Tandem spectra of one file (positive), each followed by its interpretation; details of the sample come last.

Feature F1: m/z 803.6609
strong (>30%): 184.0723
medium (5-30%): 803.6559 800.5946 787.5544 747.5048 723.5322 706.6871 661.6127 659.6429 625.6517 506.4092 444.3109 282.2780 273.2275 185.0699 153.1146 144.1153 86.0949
Tentative composition C45H92N2O7P+. Retention 677 s.
Peak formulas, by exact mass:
185.0699 = C11H9N2O+
282.2780 = C18H36NO+
803.6559 = C45H92N2O7P+ precursor

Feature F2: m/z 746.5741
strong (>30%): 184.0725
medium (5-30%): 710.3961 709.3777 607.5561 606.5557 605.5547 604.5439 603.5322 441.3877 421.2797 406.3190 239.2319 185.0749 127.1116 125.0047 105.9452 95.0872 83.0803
Tentative composition C41H81NO8P+. Likely class: Glycerophospholipids. (p = 0.63). Retention 680 s.
Peak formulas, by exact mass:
127.1116 = C8H15O+
603.5322 = C39H71O4+
604.5439 = C35H75NO4P+

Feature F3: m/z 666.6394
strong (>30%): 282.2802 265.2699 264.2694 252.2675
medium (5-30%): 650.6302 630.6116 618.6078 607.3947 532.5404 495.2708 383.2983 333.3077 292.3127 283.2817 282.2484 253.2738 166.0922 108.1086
Probably Cer 42:1;O3, C42H83NO4, as [M+H]+. Retention 681 s.

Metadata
Study organism: Pseudomonas aeruginosa group
Acquired on: maXis
Health: cystic fibrosis
Material: sputum culture in artificial CF medium
Setting: pH 7
Study: WinCF pH Experiments
Tags: cystic fibrosis
